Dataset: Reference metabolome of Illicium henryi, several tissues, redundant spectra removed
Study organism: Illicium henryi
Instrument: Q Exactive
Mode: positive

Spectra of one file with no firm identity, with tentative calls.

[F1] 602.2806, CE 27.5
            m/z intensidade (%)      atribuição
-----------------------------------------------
        79.0547              64         C6H7+
        81.0704              21         C6H9+
        85.0289              18       C4H5O2+
        97.0652              41        C6H9O+
       107.0495             100        C7H7O+
       125.0597              51       C7H9O2+
       171.1165              19       C13H15+
       187.1113              18      C13H15O+
       199.1115              33      C14H15O+
       217.1222              30     C14H17O2+
       245.1170              26     C15H17O3+
       263.1273              58     C15H19O4+
       281.1380              46     C15H21O5+
       377.1954              18     C21H29O6+
Result: Best ion formula, uncertain: C28H44NO13+.

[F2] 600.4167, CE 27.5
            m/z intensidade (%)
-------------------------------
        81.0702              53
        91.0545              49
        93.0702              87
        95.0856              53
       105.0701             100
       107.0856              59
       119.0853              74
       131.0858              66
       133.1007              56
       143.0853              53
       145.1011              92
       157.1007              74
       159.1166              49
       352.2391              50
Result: Low-mass fragments fit 159.1166 C12H15+, 145.1011 C11H13+, 143.0853 C11H11+, 131.0858 C10H11+, 119.0853 C9H11+, 107.0856 C8H11+, 105.0701 C8H9+, 95.0856 C7H11+, 93.0702 C7H9+, 91.0545 C7H7+, 81.0702 C6H9+. Often a marker: 91.0545 (benzyl or tropylium); isomers are possible.

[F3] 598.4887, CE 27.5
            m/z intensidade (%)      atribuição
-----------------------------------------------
        55.0551               9         C4H7+
        57.0707              47         C4H9+
        71.0861              32        C5H11+
        81.0705               8         C6H9+
        85.1017              26        C6H13+
        89.0602             100
        93.0703               9         C7H9+
       107.0862               6        C8H11+
       133.0860              45
       177.1121              11
       299.2949               6     C19H39O2+
       343.3206               7
       581.4591              16
       598.4893               6     precursor
Result: [M+NH4]+ of C31H64O9; a weak lead is CCCCCCCCCCCCCCCOCCOCCOCCOCCOCCOCCOCCOCCO or something close to it. Likely class: Organooxygen compounds.
Chance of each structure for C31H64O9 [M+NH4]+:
CCCCCCCCCCCCCCCOCCOCCOCCOCCOCCOCCOCCOCCO 61%
something else 39%

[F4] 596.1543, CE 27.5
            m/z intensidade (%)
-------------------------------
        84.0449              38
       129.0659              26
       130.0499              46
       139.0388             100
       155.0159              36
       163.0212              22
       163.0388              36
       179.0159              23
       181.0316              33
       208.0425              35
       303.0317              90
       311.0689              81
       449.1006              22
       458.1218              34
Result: Low-mass fragments fit 139.0388 C7H7O3+, 130.0499 C5H8NO3+, 129.0659 C5H9N2O2+, 84.0449 C4H6NO+. Often a marker: 84.0449 (glutamate or glutamine fragment); isomers are possible. Ranked ion formulas (unconfirmed): C25H30N3O12S+, score 0.40.

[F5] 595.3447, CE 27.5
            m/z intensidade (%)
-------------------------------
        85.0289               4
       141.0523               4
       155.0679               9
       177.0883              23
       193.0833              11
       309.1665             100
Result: Best ion formula, uncertain: C30H52NaO10+.

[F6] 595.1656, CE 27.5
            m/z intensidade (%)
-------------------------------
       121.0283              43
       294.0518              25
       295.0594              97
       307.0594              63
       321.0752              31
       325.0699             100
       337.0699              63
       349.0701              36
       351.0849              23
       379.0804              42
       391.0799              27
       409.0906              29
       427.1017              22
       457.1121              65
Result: The ion is C27H31O15+.

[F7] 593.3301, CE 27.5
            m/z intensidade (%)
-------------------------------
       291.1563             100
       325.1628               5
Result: Ranked ion formulas (unconfirmed): C30H50NaO10+, score 0.18.

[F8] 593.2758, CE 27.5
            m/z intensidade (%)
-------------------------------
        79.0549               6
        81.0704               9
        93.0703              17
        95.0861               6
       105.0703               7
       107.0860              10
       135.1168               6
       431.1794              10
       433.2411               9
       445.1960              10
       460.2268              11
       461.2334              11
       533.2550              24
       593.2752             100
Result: Mass differences fit C2H4O2 to 533.2550, C5H8O4 to 461.2334. Low-mass fragments fit 135.1168 C10H15+, 107.0860 C8H11+, 105.0703 C8H9+, 95.0861 C7H11+, 93.0703 C7H9+, 81.0704 C6H9+, 79.0549 C6H7+. Ranked ion formulas (unconfirmed): C35H37N4O5+, score 0.13.

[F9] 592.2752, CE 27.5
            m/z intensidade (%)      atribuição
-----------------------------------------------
        91.0547              16         C7H7+
       105.0701              12         C8H9+
       107.0495              17        C7H7O+
       119.0493              16        C8H7O+
       131.0492              11        C9H7O+
       133.0648              12        C9H9O+
       137.0596              60       C8H9O2+
       151.0751              18      C9H11O2+
       161.0595             100      C10H9O2+
       161.0959              21      C11H13O+
       163.0750              16     C10H11O2+
       175.0751              13     C11H11O2+
       189.0907              46     C12H13O2+
       207.1013              42     C12H15O3+
Result: [M+NH4]+ of C30H38O11; a weak lead is COc1cc(C(O)C(CO)Oc2ccc(C(O)C(CO)Oc3ccc(CCCO)cc3OC)cc2OC)ccc1O or something close to it. Likely class: Dibenzylbutane lignans.
Chance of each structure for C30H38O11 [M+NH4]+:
COc1cc(C(O)C(CO)Oc2ccc(C(O)C(CO)Oc3ccc(CCCO)cc3OC)cc2OC)ccc1O 20%
something else 80%

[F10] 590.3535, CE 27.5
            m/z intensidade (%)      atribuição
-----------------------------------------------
        59.0499              61        C3H7O+
        81.0704              67         C6H9+
        93.0703              69         C7H9+
        95.0859              70        C7H11+
       105.0701              51         C8H9+
       107.0857              67        C8H11+
       119.0856              48        C9H11+
       121.1013              65        C9H13+
       133.1011             100       C10H13+
       135.1169              57       C10H15+
       147.1169              39       C11H15+
       159.1167              40       C12H15+
       173.1322              57       C13H17+
       261.2211              97      C18H29O+
Result: Best ion formula, uncertain: C29H52NO11+.

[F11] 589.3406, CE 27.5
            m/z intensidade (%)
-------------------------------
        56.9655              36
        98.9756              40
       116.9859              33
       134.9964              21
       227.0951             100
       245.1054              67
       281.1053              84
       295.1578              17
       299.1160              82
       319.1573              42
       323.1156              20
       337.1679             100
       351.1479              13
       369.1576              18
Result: Unknown.

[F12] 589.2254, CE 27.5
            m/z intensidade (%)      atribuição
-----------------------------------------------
        81.0706               1         C6H9+
        91.0547               1         C7H7+
       105.0701               1         C8H9+
       137.0594               5       C8H9O2+
       147.0443               4       C9H7O2+
       161.0598               9      C10H9O2+
       162.0636               1
       189.0517              15    C9H10NaO3+
       203.0706               4     C12H11O3+
       233.0808               3     C13H13O4+
       411.1423               6 C21H24NaO7+ (C7H14O5 lost)
       426.1630               6
       427.1716              20
       589.2245             100     precursor
Result: Ion C28H38NaO12+, likely [M+Na]+ of C28H38O12; structure open.

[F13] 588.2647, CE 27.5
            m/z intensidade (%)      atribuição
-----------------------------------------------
       103.0545               8         C8H7+
       105.0701              29         C8H9+
       118.0414               9
       119.0492               8        C8H7O+
       131.0490              11        C9H7O+
       133.0284               9       C8H5O2+
       133.0647              32        C9H9O+
       137.0596              15       C8H9O2+
       150.0674              21     C9H10O2+•
       163.0751               9     C10H11O2+
       165.0908              24     C10H13O2+
       167.0700              16      C9H11O3+
       193.0857              88     C11H13O3+
       211.0962             100     C11H15O4+
Result: [M+NH4]+ of C27H38O13; a weak lead is COc1cc(C(O)C(CO)Oc2c(OC)cc(CCCO)cc2OC)ccc1OC1OC(CO)C(O)C(O)C1O or something close to it. Likely class: Lignan glycosides.

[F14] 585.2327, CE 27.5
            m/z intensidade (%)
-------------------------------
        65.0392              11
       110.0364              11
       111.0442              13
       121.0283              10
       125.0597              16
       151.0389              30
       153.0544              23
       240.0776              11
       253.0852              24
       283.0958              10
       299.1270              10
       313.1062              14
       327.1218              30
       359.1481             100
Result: Ion C31H37O11+, likely [M+H]+ of C31H36O11; structure open.

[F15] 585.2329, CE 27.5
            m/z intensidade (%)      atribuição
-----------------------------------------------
        65.0393              10         C5H5+
       110.0365              15      C6H6O2+•
       111.0444              18       C6H7O2+
       121.0285              11       C7H5O2+
       125.0597              18       C7H9O2+
       151.0390              31       C8H7O3+
       153.0545              25       C8H9O3+
       240.0779              14    C15H12O3+•
       253.0854              25     C16H13O3+
       283.0965              14     C17H15O4+
       309.1115               9
       313.1064              14     C18H17O5+
       327.1220              30
       359.1483             100     C20H23O6+
Result: Ion C31H37O11+, likely [M+H]+ of C31H36O11; structure open.
Chance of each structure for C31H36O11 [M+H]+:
COc1cc(C(=O)C(CO)Oc2c(OC)cc(C3Oc4c(OC)cc(CCCO)cc4C3CO)cc2OC)ccc1O (in silico) 15%
something else 85%

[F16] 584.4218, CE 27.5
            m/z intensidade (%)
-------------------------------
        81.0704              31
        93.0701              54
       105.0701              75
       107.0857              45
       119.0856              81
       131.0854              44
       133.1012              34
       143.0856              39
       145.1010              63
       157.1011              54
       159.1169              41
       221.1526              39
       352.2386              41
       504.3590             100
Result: Low-mass fragments fit 159.1169 C12H15+, 157.1011 C12H13+, 145.1010 C11H13+, 143.0856 C11H11+, 133.1012 C10H13+, 131.0854 C10H11+, 119.0856 C9H11+, 107.0857 C8H11+, 105.0701 C8H9+, 93.0701 C7H9+, 81.0704 C6H9+.

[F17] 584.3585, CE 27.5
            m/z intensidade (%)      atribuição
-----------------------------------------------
        57.0706               4
        71.0862               5        C5H11+
        81.0703               4
        91.0546               5         C7H7+
        93.0703               6         C7H9+
       105.0702               9         C8H9+
       119.0856               4
       131.0490              11        C9H7O+
       131.0855              10       C10H11+
       145.1011             100       C11H13+
       159.1167              17       C12H15+
       161.0957               8      C11H13O+
       201.1636              42       C15H21+
       349.1655               4     C19H25O6+
Result: Best ion formula, uncertain: C34H50NO7+.

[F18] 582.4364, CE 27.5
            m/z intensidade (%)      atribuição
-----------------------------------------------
        55.0550              49         C4H7+
        67.0550              82         C5H7+
        79.0549              56         C6H7+
        81.0341              79        C5H5O+
        81.0704             100         C6H9+
        83.0861              54        C6H11+
        91.0547              70         C7H7+
        93.0704              70         C7H9+
        95.0858              64        C7H11+
       105.0701              51         C8H9+
       211.1325              48     C12H19O3+
       285.1696              52     C15H25O5+
       337.2725              68
       547.4003              66 C33H55O6+ (H2O + NH3 lost)
Result: Best ion formula, uncertain: C33H60NO7+.

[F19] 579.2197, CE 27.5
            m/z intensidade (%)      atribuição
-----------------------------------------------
        81.0702               1         C6H9+
        91.0550               1         C7H7+
       137.0597               1       C8H9O2+
       147.0438               1       C9H7O2+
       283.0604               1     C16H11O5+
       293.1712               7
       309.1677               3   C15H26NaO5+
       313.0714               3     C17H13O6+
       333.9658               1
       352.1279               2  C19H21NaO5+•
       364.1274               1  C20H21NaO5+•
       382.1380               1  C20H23NaO6+•
       433.1143               1 C21H21O10+ (C9H15Na lost)
       579.2195             100     precursor
Result: Best ion formula, uncertain: C30H36NaO10+.

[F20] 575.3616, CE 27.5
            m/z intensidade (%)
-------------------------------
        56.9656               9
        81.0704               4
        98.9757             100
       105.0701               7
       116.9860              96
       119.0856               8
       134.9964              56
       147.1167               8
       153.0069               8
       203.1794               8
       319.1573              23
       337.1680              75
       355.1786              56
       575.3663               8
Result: Low-mass fragments fit 147.1167 C11H15+, 119.0856 C9H11+, 105.0701 C8H9+.

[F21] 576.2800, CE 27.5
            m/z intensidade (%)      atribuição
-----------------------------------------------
        91.0547               5         C7H7+
       103.0545               6         C8H7+
       119.0493               5        C8H7O+
       122.0362               8
       131.0491              11        C9H7O+
       137.0596             100       C8H9O2+
       151.0753              13      C9H11O2+
       161.0594              10      C10H9O2+
       163.0751              12     C10H11O2+
       175.0752              13     C11H11O2+
       189.0907               5     C12H13O2+
       233.0957               4      C17H13O+
       351.1581               5
       493.2224               4 C29H33O7+ (CH9NO3 lost)
Result: [M+NH4]+ of C30H38O10; a weak lead is COc1cc(CC(CO)C(CO)Cc2ccc(OC(CO)C(O)c3ccc(O)c(OC)c3)c(OC)c2)ccc1O or something close to it. Likely class: Dibenzylbutane lignans.
Chance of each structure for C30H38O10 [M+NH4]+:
COc1cc(CC(CO)C(CO)Cc2ccc(OC(CO)C(O)c3ccc(O)c(OC)c3)c(OC)c2)ccc1O 33%
something else 67%

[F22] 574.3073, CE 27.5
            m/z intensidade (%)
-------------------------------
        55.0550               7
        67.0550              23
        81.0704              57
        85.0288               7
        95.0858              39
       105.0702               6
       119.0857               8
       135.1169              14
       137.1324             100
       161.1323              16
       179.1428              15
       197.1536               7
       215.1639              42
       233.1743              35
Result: Ranked ion formulas (unconfirmed): C24H48NO14+, score 0.65. Top candidate: [M+NH4]+ of C24H44O14. If C24H48NO14+: assigned ions: 233.1743 C12H25O4+, 215.1639 C12H23O3+, 197.1536 C12H21O2+, 179.1428 C12H19O+, 161.1323 C12H17+, 137.1324 C10H17+, 135.1169 C10H15+, 119.0857 C9H11+, 105.0702 C8H9+, 95.0858 C7H11+, 85.0288 C4H5O2+, 81.0704 C6H9+, 67.0550 C5H7+, 55.0550 C4H7+.

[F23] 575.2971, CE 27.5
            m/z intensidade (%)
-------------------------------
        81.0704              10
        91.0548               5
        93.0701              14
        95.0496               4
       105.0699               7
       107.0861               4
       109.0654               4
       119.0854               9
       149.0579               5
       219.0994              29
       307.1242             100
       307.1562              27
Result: Low-mass fragments fit 119.0854 C9H11+, 105.0699 C8H9+, 93.0701 C7H9+, 91.0548 C7H7+, 81.0704 C6H9+.

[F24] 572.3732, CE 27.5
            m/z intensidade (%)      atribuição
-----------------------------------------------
        81.0703              36         C6H9+
        91.0546              98         C7H7+
        93.0704              17         C7H9+
        95.0858              42        C7H11+
       105.0702             100         C8H9+
       117.0703              28         C9H9+
       119.0857              87        C9H11+
       129.0700              73        C10H9+
       131.0858              62       C10H11+
       157.0648              40       C11H9O+
       157.1009              41       C12H13+
       181.1008              35       C14H13+
       199.1486              18       C15H19+
       333.2577              88       C25H33+
Result: Best ion formula, uncertain: C37H50NO4+.

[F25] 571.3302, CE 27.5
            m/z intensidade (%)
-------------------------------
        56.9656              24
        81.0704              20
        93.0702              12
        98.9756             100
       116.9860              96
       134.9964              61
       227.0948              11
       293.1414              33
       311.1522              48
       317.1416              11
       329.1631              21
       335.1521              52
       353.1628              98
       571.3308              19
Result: Low-mass fragments fit 93.0702 C7H9+, 81.0704 C6H9+.

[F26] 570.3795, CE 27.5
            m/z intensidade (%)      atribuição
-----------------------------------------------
        79.0548              16         C6H7+
        81.0704              24         C6H9+
        91.0545              29         C7H7+
        93.0703              64         C7H9+
        95.0859              28        C7H11+
       103.0544              44         C8H7+
       105.0702              81         C8H9+
       107.0857              23        C8H11+
       119.0856              72        C9H11+
       121.1011              50        C9H13+
       131.0491             100        C9H7O+
       133.1010              19       C10H13+
       145.1010              20       C11H13+
       219.1738              18      C15H23O+
Result: Best ion formula, uncertain: C34H52NO6+.

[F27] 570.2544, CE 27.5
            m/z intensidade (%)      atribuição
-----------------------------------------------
       105.0701              11         C8H9+
       133.0647              12        C9H9O+
       151.0752               9      C9H11O2+
       157.0647               6       C11H9O+
       161.0595              13      C10H9O2+
       167.0701              18      C9H11O3+
       175.0750               5     C11H11O2+
       177.0907             100     C11H13O2+
       181.0855               7     C10H13O3+
       189.0907              16     C12H13O2+
       193.0857              36     C11H13O3+
       219.1010               6     C13H15O3+
       221.1169              10     C13H17O3+
       361.1637              14
Result: [M+NH4]+ of C27H36O12; a weak lead is COc1cc(C2Oc3c(OC)cc(CCCO)cc3C2COC2OC(CO)C(O)C(O)C2O)cc(OC)c1O or something close to it. Likely class: 2-arylbenzofuran flavonoids.
Chance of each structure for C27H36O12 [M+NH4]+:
COc1cc(C2Oc3c(OC)cc(CCCO)cc3C2COC2OC(CO)C(O)C(O)C2O)cc(OC)c1O 25%
something else 75%

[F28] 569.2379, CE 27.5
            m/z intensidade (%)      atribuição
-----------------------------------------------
        65.0393              18         C5H5+
       110.0363              15      C6H6O2+•
       111.0444              16       C6H7O2+
       125.0596              20       C7H9O2+
       137.0596              14       C8H9O2+
       153.0546              26       C8H9O3+
       167.0701              16      C9H11O3+
       240.0779              12    C15H12O3+•
       253.0855              30     C16H13O3+
       283.0960              18     C17H15O4+
       309.1118              11     C19H17O4+
       313.1064              13     C18H17O5+
       327.1219              36
       359.1482             100
Result: The ion is C31H37O10+.

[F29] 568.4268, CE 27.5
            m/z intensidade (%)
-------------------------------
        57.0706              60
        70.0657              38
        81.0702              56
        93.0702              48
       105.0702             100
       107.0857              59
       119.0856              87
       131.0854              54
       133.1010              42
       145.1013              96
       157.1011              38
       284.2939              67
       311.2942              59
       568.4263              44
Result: Low-mass fragments fit 157.1011 C12H13+, 145.1013 C11H13+, 133.1010 C10H13+, 131.0854 C10H11+, 119.0856 C9H11+, 107.0857 C8H11+, 105.0702 C8H9+, 93.0702 C7H9+, 81.0702 C6H9+, 70.0657 C4H8N+. Often a marker: 70.0657 (proline immonium); isomers are possible.
